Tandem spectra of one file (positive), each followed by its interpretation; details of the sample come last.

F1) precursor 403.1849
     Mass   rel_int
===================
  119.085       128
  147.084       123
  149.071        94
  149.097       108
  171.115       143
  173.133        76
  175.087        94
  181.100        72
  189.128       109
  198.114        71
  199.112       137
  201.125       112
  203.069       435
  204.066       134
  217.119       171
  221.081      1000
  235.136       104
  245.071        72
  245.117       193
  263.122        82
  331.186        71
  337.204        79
Fragments with one fitting formula: 173.133 C13H17+, 149.097 C10H13O+, 119.085 C9H11+. No confident formula. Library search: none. Eluted at 2.5 min.

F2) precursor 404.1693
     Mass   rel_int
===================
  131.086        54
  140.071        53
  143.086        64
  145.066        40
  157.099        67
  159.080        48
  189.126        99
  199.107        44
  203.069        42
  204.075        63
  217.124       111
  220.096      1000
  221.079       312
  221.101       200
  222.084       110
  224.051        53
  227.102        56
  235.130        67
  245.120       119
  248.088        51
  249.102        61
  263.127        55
Fragments with one fitting formula: 143.086 C11H11+, 131.086 C10H11+. No confident formula. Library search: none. Eluted at 2.6 min.

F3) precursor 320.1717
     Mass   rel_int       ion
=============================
  120.081        84 C8H10N+
  129.069        43
  136.062      1000 C5H6N5+ (loss of C10H16O3)
  137.047        78
  137.067       145
  159.064        49
  173.096        32
  178.084        33
  197.107        34
  199.080        34
  229.083        32
  256.096        44
  257.095        41
  258.133        41
  261.155        36
  263.118        34
  276.149        47
  277.153        33
  278.850        35
  302.164        74
  303.095        40
  320.174       219 precursor
Ion formula probably C15H22N5O3+. Confidence 0.57. Eluted at 2.7 min.

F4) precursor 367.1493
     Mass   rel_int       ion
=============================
  110.075        45
  120.081        87 C8H10N+
  131.087        66
  147.082        88
  151.040        75 C8H7O3+
  159.117        58 C12H15+
  172.116        47
  173.090        45
  173.134        43
  175.074        50
  178.049        47
  190.050       322 C10H8NO3+ (loss of C7H15NO4)
  207.113       102 C11H15N2O2+ (loss of C6H8O5)
  208.061      1000 C10H10NO4+ (loss of C7H13NO3)
  209.064       100
  213.128        45 C15H17O+ (loss of C2H6N2O6)
  218.045       216 C11H8NO4+ (loss of C6H15NO3)
  220.096        49
  234.109        56
  248.115        83
  365.157        63
  365.193        49
Ion formula probably C17H23N2O7+. Confidence 0.59. Eluted at 3.1 min.

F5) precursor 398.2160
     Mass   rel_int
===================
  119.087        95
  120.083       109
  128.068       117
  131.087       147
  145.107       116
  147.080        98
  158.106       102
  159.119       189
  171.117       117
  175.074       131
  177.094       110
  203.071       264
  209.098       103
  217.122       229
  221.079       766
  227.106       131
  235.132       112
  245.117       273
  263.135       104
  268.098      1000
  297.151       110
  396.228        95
Ion C20H32NO7+, likely [M+NH4]+ of C20H28O7; structure open. Eluted at 3.3 min.

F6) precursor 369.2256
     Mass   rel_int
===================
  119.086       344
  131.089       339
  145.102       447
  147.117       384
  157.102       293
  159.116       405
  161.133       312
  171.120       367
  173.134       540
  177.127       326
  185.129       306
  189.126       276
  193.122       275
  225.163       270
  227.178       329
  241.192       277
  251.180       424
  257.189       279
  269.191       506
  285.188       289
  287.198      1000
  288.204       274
Ion formula probably C20H33O6+. A better scan would help confirm this. Eluted at 4.0 min.

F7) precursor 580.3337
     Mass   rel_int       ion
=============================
  173.143       102
  183.141       132
  194.082       312 C10H12NO3+
  203.072        90
  212.090       113
  215.110        93
  238.109       191
  263.122        93
  271.125       108 C7H19N4O7+
  277.175       105 C12H25N2O5+
  299.079       101
  340.181       258 C25H24O+•
  342.205       152
  399.254        95
  439.257      1000 C21H35N4O6+ (loss of C7H11NO2)
  440.260       541
  441.244       129
  467.249       243 C22H35N4O7+ (loss of C6H11NO)
  535.297       101
  552.336       297
  553.345        95
  580.326       206
[M+H]+ of C28H45N5O8; probably Destruxin E2, CC(C)C1NC(=O)C2CCCN2C(=O)C(CC2CO2)OC(=O)CCNC(=O)C(C)N(C)C(=O)C(C(C)C)N(C)C1=O or a near isomer. Likely class: Peptidomimetics. Confidence 0.75. Eluted at 4.0 min.
Ranked candidates for C28H45N5O8 [M+H]+: Destruxin E2, CC(C)C1NC(=O)C2CCCN2C(=O)C(CC2CO2)OC(=O)CCNC(=O)C(C)N(C)C(=O)C(C(C)C)N(C)C1=O: 32%; CCC(C)C1NC(=O)C2CCCN2C(=O)C(CC2CO2)OC(=O)CCNC(=O)C(C)N(C)C(=O)C(C(C)C)NC1=O: 28%; CCC(C)C1NC(=O)C2CCCN2C(=O)C(CC2CO2)OC(=O)CCNC(=O)C(C)NC(=O)C(C(C)C)N(C)C1=O: 3%; none of these: 37%

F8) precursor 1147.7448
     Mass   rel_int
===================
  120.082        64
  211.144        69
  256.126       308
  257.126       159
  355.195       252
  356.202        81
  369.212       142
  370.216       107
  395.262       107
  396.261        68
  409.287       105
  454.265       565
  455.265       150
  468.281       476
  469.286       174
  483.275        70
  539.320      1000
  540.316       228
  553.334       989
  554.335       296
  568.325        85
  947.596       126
No confident formula. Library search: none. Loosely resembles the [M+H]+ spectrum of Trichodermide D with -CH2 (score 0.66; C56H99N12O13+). Eluted at 5.8 min.

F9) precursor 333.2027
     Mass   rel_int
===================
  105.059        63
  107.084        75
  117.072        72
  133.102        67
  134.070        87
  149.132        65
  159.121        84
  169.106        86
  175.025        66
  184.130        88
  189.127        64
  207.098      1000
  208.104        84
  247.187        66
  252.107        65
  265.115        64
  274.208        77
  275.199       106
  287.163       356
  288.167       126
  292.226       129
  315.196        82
Ion formula probably C18H30NaO4+. Eluted at 5.9 min.

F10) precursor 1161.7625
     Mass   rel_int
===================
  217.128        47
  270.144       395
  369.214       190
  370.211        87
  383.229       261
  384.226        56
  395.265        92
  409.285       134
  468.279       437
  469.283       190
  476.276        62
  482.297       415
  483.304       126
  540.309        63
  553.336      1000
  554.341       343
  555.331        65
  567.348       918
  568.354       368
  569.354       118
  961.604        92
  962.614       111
Ion formula probably C57H101N12O13+. Some main peaks are unassigned, so the spectrum may be mixed. Eluted at 6.0 min.

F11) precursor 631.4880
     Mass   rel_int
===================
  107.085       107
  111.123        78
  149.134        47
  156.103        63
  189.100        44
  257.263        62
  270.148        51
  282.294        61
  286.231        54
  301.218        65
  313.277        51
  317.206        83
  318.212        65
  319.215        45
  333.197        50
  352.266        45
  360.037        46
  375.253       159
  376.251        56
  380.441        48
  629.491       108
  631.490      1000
Fragments with one fitting formula: 156.103 C8H14NO2+, 149.134 C11H17+, 107.085 C8H11+. No confident formula. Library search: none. Eluted at 9.3 min.

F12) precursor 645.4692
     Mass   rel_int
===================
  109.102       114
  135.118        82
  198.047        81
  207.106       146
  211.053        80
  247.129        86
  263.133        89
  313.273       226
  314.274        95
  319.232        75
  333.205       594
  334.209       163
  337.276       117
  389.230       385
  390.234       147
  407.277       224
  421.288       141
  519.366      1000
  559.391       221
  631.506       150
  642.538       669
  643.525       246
Fragments with one fitting formula: 109.102 C8H13+. No confident formula. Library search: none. Eluted at 9.4 min.

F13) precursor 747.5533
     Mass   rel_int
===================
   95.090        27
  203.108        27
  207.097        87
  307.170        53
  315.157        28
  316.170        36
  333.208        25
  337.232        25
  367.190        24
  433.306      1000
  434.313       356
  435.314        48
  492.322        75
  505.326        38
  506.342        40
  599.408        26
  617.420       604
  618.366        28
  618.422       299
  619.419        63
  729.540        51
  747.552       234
Tentative formulas, best first: C43H75N2O8+, score 0.19. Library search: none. Eluted at 10.6 min.

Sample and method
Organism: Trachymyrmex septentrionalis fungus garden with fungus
Mass spectrometer: maXis
Strain: JKS1884
Method: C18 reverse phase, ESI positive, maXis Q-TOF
Extract: dichloromethane-methanol 2:1
Material: fungus garden
Project: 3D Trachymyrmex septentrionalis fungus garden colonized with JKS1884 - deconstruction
